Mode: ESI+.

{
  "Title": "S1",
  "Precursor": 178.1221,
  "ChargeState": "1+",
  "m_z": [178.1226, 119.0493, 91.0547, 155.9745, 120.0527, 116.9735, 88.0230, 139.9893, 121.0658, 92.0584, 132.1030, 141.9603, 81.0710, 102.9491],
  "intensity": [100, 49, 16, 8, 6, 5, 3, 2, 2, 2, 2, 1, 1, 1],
  "assignment": ["precursor", "C8H7O+ (loss of C3H9N)", "C7H7+ (loss of C4H9NO)", "", "", "", "", "", "", "", "", "", "", ""]
}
Composition C11H16NO+; not identified further. This scan alone may not settle the call. Estimated probability 0.97. Eluted at 7.2 min.

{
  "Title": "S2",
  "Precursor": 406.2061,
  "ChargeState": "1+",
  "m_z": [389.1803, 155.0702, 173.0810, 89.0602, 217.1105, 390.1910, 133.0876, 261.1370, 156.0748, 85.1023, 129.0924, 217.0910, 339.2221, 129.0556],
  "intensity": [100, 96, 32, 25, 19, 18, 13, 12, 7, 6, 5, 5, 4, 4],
  "assignment": ["C18H29O9+ (loss of NH3)", "C8H11O3+", "C8H13O4+", "C4H9O2+", "", "", "C6H13O3+", "", "", "C6H13+", "C7H13O2+", "", "", "C6H9O3+"]
}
[M+NH4]+ of C18H28O9; a weak lead is 1,4,7,14,17-pentaoxacyclotricosane-8,13,18,23-tetrone, O=C1CCCCC(=O)OCCOC(=O)CCCCC(=O)OCCOCCO1 or something close to it. Estimated probability 0.51. Eluted at 6.9 min.
Ranked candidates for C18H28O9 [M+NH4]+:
- 1,4,7,14,17-pentaoxacyclotricosane-8,13,18,23-tetrone, O=C1CCCCC(=O)OCCOC(=O)CCCCC(=O)OCCOCCO1 (0.36)
- not listed (0.64)

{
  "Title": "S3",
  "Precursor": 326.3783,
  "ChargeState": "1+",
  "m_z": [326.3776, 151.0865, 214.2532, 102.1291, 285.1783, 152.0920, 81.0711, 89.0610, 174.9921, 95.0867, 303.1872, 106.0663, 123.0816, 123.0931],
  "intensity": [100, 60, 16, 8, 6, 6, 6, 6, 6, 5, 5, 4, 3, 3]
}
Ion formula probably C22H48N+. This spectrum alone may not be enough to confirm it. Eluted at 7.5 min.

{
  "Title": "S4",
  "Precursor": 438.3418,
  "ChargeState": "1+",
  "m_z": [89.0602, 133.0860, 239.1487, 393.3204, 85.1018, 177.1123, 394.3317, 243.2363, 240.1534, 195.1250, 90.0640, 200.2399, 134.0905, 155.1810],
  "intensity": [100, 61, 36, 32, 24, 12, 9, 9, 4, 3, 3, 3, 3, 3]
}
Mass differences fit CH3NO to 393.3204. Low-mass fragments fit 89.0602 C4H9O2+, 85.1018 C6H13+. Possible markers: 89.0602 (polyethylene glycol unit). Ranked ion formulas (unconfirmed): C22H48NO7+ (83% of fragment height). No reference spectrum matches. Eluted at 7.2 min.

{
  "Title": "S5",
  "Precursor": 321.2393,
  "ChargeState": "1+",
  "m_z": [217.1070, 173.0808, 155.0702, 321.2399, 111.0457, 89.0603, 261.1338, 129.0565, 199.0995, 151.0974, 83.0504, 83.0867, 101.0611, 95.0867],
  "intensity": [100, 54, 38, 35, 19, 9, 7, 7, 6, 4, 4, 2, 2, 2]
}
Ion formula probably C18H34NaO3+. This scan alone may not settle the call. Some main peaks are unassigned, so the spectrum may be mixed. Eluted at 7.2 min.

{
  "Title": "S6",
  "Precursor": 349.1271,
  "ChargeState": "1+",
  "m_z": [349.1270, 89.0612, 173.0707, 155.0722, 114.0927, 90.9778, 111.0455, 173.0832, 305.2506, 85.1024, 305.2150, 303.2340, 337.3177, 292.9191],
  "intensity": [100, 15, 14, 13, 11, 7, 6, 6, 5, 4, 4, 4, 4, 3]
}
Low-mass fragments fit 89.0612 C4H9O2+, 85.1024 C6H13+. Possible markers: 89.0612 (polyethylene glycol unit). Formula: undetermined. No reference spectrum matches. Eluted at 6.9 min.

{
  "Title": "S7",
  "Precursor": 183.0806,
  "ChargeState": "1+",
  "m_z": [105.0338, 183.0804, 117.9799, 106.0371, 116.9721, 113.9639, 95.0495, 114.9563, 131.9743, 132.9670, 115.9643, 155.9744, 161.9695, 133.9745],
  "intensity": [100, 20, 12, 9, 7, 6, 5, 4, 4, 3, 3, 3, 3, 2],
  "assignment": ["C7H5O+ benzoyl", "precursor", "", "", "", "", "C6H7O+ (loss of C7H4)", "", "", "", "", "", "", ""]
}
Likely Benzophenone, O=C(c1ccccc1)c1ccccc1 (C13H10O, [M+H]+). Estimated probability 0.78. Eluted at 7.3 min.
Ranked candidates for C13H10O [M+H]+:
- Benzophenone, O=C(c1ccccc1)c1ccccc1 (0.78)
- not listed (0.22)

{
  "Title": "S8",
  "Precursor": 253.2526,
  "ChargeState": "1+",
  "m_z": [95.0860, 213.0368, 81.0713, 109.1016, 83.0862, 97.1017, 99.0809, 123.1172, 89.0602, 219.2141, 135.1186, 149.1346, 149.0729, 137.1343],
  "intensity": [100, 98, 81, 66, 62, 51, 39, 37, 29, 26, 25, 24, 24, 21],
  "assignment": ["C7H11+", "", "C6H9+", "C8H13+", "C6H11+", "C7H13+", "C6H11O+", "C9H15+", "", "C16H27+ (loss of CH6O)", "C10H15+", "", "", "C10H17+"]
}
Composition C17H33O+; not identified further. This scan alone may not settle the call. Estimated probability 0.95. Eluted at 7.0 min.

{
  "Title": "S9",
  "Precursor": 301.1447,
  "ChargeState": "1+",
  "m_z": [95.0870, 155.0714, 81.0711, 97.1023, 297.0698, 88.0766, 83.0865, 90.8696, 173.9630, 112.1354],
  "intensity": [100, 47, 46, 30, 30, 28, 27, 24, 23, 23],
  "assignment": ["C7H11+", "C8H11O3+", "C6H9+", "C7H13+", "", "", "C6H11+", "", "", ""]
}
C16H22NaO4+; most likely C16H22O4 as [M+Na]+. No structure assigned. This scan alone may not settle the call. Estimated probability 0.72. Eluted at 6.8 min.

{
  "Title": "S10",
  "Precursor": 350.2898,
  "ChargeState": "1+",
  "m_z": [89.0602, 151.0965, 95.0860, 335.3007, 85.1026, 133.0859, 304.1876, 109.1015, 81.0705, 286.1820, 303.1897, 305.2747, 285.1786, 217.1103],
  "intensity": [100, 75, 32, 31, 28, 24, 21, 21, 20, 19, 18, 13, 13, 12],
  "assignment": ["", "C6H15O4+", "C7H11+", "", "C6H13+", "", "", "C8H13+", "C6H9+", "", "", "", "", ""]
}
C18H40NO5+; most likely C18H36O5 as [M+NH4]+. No structure assigned. This scan alone may not settle the call. Estimated probability 0.91. Eluted at 7.5 min.
Ranked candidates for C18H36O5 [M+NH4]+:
- CCCCCCCCCCCOCCOCCOCCOC=O (in silico) (0.14)
- not listed (0.86)

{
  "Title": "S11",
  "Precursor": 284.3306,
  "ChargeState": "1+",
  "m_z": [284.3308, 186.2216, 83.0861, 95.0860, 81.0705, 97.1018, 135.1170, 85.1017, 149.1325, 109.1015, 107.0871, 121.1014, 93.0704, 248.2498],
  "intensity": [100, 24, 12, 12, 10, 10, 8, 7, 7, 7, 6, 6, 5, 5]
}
Low-mass fragments fit 85.1017 C6H13+, 83.0861 C6H11+. Ranked ion formulas (unconfirmed): C19H42N+ (69% of fragment height). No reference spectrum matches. Eluted at 6.9 min.

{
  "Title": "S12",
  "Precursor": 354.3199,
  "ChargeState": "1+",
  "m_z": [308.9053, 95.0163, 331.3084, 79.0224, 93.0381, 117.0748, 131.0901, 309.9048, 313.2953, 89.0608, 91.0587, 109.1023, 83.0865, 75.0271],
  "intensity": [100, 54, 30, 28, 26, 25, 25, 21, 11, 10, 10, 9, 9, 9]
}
Low-mass fragments fit 109.1023 C8H13+, 89.0608 C4H9O2+, 83.0865 C6H11+. Formula: undetermined. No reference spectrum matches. Eluted at 7.1 min.

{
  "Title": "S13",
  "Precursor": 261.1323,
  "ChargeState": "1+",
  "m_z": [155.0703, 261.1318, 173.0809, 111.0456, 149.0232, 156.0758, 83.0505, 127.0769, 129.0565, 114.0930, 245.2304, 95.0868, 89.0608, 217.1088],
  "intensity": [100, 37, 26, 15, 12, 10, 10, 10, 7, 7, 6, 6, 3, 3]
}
Probably not a sample metabolite as such: magnesium adduct ion, MgC12H19N3O2+. Estimated probability 0.65. Eluted at 7.0 min.

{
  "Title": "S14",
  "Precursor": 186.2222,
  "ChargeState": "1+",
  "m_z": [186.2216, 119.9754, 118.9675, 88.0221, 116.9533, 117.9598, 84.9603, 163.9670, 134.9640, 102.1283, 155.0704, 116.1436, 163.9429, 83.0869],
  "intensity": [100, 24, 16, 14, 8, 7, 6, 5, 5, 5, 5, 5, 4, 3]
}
Ion formula probably C12H28N+. This scan alone may not settle the call. Eluted at 7.1 min.

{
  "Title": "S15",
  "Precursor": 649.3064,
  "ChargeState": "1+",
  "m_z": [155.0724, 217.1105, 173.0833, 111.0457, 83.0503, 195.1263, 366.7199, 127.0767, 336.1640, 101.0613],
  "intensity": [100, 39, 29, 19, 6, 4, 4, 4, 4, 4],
  "assignment": ["C8H11O3+", "C10H17O5+", "C8H13O4+", "C6H7O2+", "C5H7O+", "", "", "C7H11O2+", "", "C5H9O2+"]
}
Ion formula probably C30H49O15+. Estimated probability 0.66. Eluted at 7.3 min.
Ranked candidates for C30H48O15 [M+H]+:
- O=C1CCCCC(=O)OCCOCCOC(=O)CCCCC(=O)OCCOCCOC(=O)CCCCC(=O)OCCOCCO1 (in silico) (0.22)
- not listed (0.78)

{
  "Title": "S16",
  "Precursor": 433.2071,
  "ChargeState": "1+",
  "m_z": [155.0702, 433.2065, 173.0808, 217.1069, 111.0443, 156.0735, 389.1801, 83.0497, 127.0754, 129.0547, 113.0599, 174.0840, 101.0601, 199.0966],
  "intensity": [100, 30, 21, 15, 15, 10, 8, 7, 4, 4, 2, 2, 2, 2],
  "assignment": ["C8H11O3+", "precursor", "C8H13O4+", "C10H17O5+", "C6H7O2+", "", "C18H29O9+ (loss of C2H4O)", "C5H7O+", "C7H11O2+", "", "", "", "", ""]
}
[M+H]+ of C20H32O10; best candidate, uncertain: 1,4,7,14,17,20-hexaoxacyclohexacosane-8,13,21,26-tetrone, O=C1CCCCC(=O)OCCOCCOC(=O)CCCCC(=O)OCCOCCO1. Estimated probability 0.67. Eluted at 7.3 min.
Ranked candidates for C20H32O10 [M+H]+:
- 1,4,7,14,17,20-hexaoxacyclohexacosane-8,13,21,26-tetrone, O=C1CCCCC(=O)OCCOCCOC(=O)CCCCC(=O)OCCOCCO1 (0.67)
- not listed (0.33)

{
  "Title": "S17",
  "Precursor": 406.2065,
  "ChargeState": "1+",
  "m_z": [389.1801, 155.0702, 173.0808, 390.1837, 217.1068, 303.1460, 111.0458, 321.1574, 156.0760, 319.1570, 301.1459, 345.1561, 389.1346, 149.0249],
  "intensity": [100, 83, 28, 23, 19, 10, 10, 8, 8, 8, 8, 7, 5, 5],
  "assignment": ["C18H29O9+ (loss of NH3)", "C8H11O3+", "C8H13O4+", "", "C10H17O5+", "C14H23O7+", "C6H7O2+", "C14H25O8+ (loss of C4H7NO)", "", "", "", "C16H25O8+ (loss of C2H7NO)", "", "C8H5O3+"]
}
[M+NH4]+ of C18H28O9; a weak lead is 1,4,7,14,17-pentaoxacyclotricosane-8,13,18,23-tetrone, O=C1CCCCC(=O)OCCOC(=O)CCCCC(=O)OCCOCCO1 or something close to it. Estimated probability 0.52. Eluted at 7.4 min.
Ranked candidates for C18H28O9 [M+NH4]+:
- 1,4,7,14,17-pentaoxacyclotricosane-8,13,18,23-tetrone, O=C1CCCCC(=O)OCCOC(=O)CCCCC(=O)OCCOCCO1 (0.37)
- not listed (0.63)

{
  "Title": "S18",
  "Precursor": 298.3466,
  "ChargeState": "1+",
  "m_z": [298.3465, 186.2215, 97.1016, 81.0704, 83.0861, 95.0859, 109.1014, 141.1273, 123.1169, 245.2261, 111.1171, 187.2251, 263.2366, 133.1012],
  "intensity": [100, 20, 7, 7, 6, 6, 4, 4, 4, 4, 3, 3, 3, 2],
  "assignment": ["precursor", "C12H28N+", "C7H13+", "", "C6H11+", "", "", "", "", "", "C8H15+", "", "", ""]
}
Composition C20H44N+; not identified further. This scan alone may not settle the call. Estimated probability 0.93. Eluted at 7.1 min.

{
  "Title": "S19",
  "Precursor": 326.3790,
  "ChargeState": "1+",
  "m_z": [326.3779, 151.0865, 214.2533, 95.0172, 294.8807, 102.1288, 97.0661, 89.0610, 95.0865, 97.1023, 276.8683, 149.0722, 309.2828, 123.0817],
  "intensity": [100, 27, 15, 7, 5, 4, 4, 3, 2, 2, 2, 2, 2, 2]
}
Composition C22H48N+; not identified further. This scan alone may not settle the call. Eluted at 7.1 min.

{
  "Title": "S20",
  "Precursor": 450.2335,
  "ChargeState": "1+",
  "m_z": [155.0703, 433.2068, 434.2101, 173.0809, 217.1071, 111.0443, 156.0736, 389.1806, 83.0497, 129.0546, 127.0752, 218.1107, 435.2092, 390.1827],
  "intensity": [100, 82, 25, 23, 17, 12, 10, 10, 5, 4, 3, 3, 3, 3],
  "assignment": ["C8H11O3+", "C20H33O10+ (loss of NH3)", "", "C8H13O4+", "C10H17O5+", "C6H7O2+", "", "C18H29O9+ (loss of C2H7NO)", "C5H7O+", "", "", "", "", ""]
}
Likely 1,4,7,14,17,20-hexaoxacyclohexacosane-8,13,21,26-tetrone, O=C1CCCCC(=O)OCCOCCOC(=O)CCCCC(=O)OCCOCCO1 (C20H32O10, [M+NH4]+). Estimated probability 0.74. Eluted at 6.9 min.
Ranked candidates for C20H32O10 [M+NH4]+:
- 1,4,7,14,17,20-hexaoxacyclohexacosane-8,13,21,26-tetrone, O=C1CCCCC(=O)OCCOCCOC(=O)CCCCC(=O)OCCOCCO1 (0.74)
- not listed (0.26)

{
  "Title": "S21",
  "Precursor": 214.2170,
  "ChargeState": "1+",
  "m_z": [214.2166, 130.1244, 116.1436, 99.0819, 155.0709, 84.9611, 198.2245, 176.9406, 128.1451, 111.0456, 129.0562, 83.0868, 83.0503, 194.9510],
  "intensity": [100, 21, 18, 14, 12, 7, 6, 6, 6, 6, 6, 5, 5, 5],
  "assignment": ["precursor", "C7H16NO+ (loss of C6H12)", "C7H18N+ (loss of C6H10O)", "C6H11O+", "", "", "", "", "C8H18N+ (loss of C5H10O)", "", "", "C6H11+", "C5H7O+", ""]
}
Ion formula probably C13H28NO+. This spectrum alone may not be enough to confirm it. Estimated probability 0.57. Eluted at 7.3 min.

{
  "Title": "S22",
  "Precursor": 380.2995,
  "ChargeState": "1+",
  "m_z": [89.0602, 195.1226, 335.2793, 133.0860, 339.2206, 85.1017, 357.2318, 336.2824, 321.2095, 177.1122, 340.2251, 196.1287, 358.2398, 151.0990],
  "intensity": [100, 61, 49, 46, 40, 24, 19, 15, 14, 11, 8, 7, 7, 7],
  "assignment": ["C4H9O2+", "C8H19O5+", "C18H39O5+ (loss of CH3NO)", "C6H13O3+", "", "C6H13+", "", "", "", "C8H17O4+", "", "", "", "C6H15O4+"]
}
C19H42NO6+; most likely C19H38O6 as [M+NH4]+. No structure assigned. Class: Carboxylic acids and derivatives. This scan alone may not settle the call. Estimated probability 0.91. Eluted at 6.9 min.
Ranked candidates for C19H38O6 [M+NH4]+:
- CCCCCCCCCCOCCOCCOCCOCCOC=O (in silico) (0.17)
- not listed (0.83)

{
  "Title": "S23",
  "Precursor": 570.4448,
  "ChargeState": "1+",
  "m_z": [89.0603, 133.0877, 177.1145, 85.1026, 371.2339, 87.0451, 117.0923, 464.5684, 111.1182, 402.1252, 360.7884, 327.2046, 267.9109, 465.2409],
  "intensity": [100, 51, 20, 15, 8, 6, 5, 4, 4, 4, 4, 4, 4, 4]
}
Low-mass fragments fit 89.0603 C4H9O2+, 87.0451 C4H7O2+, 85.1026 C6H13+. Possible markers: 89.0603 (polyethylene glycol unit). Formula: undetermined. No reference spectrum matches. Eluted at 7.3 min.

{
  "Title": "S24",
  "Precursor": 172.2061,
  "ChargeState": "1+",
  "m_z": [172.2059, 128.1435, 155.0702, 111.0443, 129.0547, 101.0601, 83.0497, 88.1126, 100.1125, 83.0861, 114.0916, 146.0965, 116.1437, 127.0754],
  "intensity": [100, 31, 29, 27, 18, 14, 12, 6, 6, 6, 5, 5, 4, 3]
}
Ion formula probably C11H26N+. This spectrum alone may not be enough to confirm it. Eluted at 6.9 min.

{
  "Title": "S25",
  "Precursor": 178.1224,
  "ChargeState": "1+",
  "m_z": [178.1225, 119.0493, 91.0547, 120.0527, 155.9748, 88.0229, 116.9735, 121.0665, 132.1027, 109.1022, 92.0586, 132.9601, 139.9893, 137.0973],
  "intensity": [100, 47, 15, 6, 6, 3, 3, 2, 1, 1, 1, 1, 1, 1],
  "assignment": ["precursor", "C8H7O+ (loss of C3H9N)", "C7H7+ (loss of C4H9NO)", "", "", "", "", "", "", "", "", "", "", ""]
}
Composition C11H16NO+; not identified further. This scan alone may not settle the call. Estimated probability 0.97. Eluted at 6.8 min.

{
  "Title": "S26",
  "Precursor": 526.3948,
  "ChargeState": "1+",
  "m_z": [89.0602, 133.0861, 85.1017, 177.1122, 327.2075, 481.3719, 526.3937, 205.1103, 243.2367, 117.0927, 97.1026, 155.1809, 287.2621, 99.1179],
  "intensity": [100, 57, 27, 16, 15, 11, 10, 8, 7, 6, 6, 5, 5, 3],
  "assignment": ["C4H9O2+", "C6H13O3+", "C6H13+", "C8H17O4+", "", "C25H53O8+ (loss of CH3NO)", "precursor", "", "", "C6H13O2+", "C7H13+", "C11H23+", "", ""]
}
C26H56NO9+; most likely C26H52O9 as [M+NH4]+. No structure assigned. Estimated probability 0.81. Eluted at 7.1 min.
Ranked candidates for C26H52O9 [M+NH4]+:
- CCCCCCCCCCCOCCOCCOCCOCCOCCOCCOCCOC=O (in silico) (0.14)
- not listed (0.86)

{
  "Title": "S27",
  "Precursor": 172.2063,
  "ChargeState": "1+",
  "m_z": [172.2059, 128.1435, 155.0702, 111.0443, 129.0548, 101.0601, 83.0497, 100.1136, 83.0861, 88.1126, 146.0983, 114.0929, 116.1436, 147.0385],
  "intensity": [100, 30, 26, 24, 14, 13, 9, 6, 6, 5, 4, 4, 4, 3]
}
Ion formula probably C11H26N+. This spectrum alone may not be enough to confirm it. Eluted at 7.2 min.

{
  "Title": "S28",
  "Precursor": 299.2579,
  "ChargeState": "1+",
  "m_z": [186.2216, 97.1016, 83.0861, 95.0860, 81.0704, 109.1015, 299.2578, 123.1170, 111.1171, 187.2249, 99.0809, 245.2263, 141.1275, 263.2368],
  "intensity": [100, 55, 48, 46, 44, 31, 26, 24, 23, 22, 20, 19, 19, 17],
  "assignment": ["", "C7H13+", "C6H11+", "C7H11+", "C6H9+", "C8H13+", "precursor", "C9H15+", "C8H15+", "", "C6H11O+", "C18H29+ (loss of 3 H2O)", "C9H17O+", "C18H31O+ (loss of 2 H2O)"]
}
C18H35O3+; most likely C18H34O3 as [M+H]+. No structure assigned. Estimated probability 0.77. Eluted at 7.0 min.
Ranked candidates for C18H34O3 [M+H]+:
- FA 18:1+1O, CCCCCCCCC1OC1CCCCCCCC(=O)O (0.10)
- not listed (0.90)

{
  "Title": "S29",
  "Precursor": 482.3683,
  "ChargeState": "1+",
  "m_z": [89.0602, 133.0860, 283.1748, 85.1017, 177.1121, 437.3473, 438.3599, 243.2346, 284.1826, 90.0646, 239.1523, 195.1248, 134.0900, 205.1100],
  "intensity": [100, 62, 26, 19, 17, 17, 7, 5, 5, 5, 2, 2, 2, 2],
  "assignment": ["C4H9O2+", "C6H13O3+", "C12H27O7+", "C6H13+", "C8H17O4+", "C23H49O7+ (loss of CH3NO)", "", "C15H31O2+", "", "", "", "", "", ""]
}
C24H52NO8+; most likely C24H48O8 as [M+NH4]+. No structure assigned. Class: Carboxylic acids and derivatives. Estimated probability 0.85. Eluted at 7.3 min.

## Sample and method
MS platform: Q Exactive
Study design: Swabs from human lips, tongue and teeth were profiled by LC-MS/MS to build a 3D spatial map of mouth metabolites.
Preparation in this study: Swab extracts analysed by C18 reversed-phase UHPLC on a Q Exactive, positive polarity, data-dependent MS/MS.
Run type: standard
Method: C18 RP-UHPLC, Q Exactive, positive mode
Study: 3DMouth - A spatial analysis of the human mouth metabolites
Keywords: Human, Swab, Mouth, Teeth
